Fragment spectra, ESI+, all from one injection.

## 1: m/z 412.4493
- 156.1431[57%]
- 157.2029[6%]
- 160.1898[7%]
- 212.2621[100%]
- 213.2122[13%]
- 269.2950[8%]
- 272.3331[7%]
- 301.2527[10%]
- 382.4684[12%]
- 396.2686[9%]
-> Ion formula probably C27H58NO+. A better scan would help confirm this. Much of the strong signal is not assigned to this ion. tR 53.9 min.

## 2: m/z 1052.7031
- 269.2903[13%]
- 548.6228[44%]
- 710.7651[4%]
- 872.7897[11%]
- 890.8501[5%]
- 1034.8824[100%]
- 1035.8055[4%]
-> Ion formula probably C54H102NO18+. Much of the strong signal is not assigned to this ion. tR 54.5 min.

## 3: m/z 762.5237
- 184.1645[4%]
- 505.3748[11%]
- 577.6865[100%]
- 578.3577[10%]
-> Ion formula probably C40H77NO10P+. Much of the strong signal is not assigned to this ion. tR 52.8 min.

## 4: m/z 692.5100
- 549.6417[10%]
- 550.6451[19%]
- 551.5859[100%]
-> Likely inorganic or metal-containing ion. A better scan would help confirm this. (p = 0.77). tR 54.0 min.

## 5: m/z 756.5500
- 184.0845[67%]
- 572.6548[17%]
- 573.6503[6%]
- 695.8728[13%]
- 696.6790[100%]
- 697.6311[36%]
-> Ion formula probably C42H79NO8P+. Much of the strong signal is not assigned to this ion. tR 53.5 min.

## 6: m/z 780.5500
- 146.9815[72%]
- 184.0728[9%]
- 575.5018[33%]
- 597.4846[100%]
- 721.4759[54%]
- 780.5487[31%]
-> Likely formula C42H80NO8P ([M+Na]+, ion C42H80NNaO8P+). (p = 0.83). tR 54.5 min.

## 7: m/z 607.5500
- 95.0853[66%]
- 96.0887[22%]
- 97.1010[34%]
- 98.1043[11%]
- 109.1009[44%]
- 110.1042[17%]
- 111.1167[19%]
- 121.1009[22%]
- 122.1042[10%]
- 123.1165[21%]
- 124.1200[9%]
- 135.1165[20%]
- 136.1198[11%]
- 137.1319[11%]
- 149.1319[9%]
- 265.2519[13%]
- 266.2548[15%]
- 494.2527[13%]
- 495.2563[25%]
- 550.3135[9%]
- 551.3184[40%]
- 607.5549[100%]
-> Low-mass fragments fit 137.1319 C10H17+, 135.1165 C10H15+, 123.1165 C9H15+, 121.1009 C9H13+, 111.1167 C8H15+, 109.1009 C8H13+, 97.1010 C7H13+, 95.0853 C7H11+. tR 54.1 min.

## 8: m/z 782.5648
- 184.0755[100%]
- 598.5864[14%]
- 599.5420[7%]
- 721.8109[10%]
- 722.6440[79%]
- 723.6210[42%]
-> Likely formula C44H80NO8P ([M+H]+, ion C44H81NO8P+). Much of the strong signal is not assigned to this ion. tR 54.0 min.

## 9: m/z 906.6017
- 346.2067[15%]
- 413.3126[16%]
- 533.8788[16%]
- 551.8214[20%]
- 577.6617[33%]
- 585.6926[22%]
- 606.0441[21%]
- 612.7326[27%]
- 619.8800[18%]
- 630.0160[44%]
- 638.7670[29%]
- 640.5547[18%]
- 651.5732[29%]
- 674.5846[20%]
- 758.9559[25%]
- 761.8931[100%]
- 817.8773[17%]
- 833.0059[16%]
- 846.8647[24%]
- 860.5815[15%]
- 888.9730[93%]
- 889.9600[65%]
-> Ion formula probably C47H89NO13P+. This ion alone may not settle the call. Much of the strong signal is not assigned to this ion. tR 54.3 min.

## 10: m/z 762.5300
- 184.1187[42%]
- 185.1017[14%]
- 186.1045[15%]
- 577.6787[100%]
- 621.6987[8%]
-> Ion formula C40H77NO10P+; adduct and structure open. A better scan would help confirm this. Much of the strong signal is not assigned to this ion. tR 53.9 min.

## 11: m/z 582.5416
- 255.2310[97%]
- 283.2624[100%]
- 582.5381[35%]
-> Ion formula probably C36H72NO4+. (p = 0.82). tR 53.1 min.

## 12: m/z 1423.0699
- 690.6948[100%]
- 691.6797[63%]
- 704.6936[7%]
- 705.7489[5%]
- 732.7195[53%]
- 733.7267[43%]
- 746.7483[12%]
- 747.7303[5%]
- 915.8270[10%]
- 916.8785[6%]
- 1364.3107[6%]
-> Ion formula probably C78H154NO16P2+. This ion alone may not settle the call. Much of the strong signal is not assigned to this ion. tR 53.2 min.

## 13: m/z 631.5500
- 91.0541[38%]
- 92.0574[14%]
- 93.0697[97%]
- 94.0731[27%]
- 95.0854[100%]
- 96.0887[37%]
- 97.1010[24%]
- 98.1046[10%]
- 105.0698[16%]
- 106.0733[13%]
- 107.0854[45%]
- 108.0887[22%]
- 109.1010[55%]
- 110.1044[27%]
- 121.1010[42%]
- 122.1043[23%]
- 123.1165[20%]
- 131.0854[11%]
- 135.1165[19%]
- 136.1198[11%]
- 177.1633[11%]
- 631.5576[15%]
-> Low-mass fragments fit 123.1165 C9H15+, 121.1010 C9H13+, 109.1010 C8H13+, 107.0854 C8H11+, 97.1010 C7H13+, 95.0854 C7H11+, 93.0697 C7H9+, 91.0541 C7H7+. Often a marker: 91.0541 (benzyl or tropylium); isomers are possible. tR 53.2 min.

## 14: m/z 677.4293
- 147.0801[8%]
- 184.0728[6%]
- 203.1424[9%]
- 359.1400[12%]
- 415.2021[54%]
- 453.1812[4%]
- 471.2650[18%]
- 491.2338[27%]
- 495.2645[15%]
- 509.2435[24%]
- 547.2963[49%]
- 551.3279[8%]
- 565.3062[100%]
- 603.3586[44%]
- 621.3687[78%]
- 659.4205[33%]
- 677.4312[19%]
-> Fragment formulas: 621.3687 C38H54O5P+, 565.3062 C34H46O5P+, 547.2963 C34H44O4P+, 415.2021 C24H32O4P+. Ion formula probably C42H62O5P+. (p = 0.51). tR 53.3 min.

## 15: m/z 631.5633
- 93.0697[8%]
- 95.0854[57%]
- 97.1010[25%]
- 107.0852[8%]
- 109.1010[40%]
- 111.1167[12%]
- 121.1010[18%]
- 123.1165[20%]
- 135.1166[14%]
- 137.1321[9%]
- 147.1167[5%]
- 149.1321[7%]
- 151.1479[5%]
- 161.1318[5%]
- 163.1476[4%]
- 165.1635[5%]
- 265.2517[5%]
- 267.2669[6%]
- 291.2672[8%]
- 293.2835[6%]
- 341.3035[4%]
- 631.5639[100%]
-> Ion formula probably C41H75O4+. tR 55.5 min.

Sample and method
Species: Homo sapiens
Mass spectrometer: LTQ Orbitrap Velos
Time: 48 h
Material: primary human airway epithelial cells
Treatment: mock infection
Method: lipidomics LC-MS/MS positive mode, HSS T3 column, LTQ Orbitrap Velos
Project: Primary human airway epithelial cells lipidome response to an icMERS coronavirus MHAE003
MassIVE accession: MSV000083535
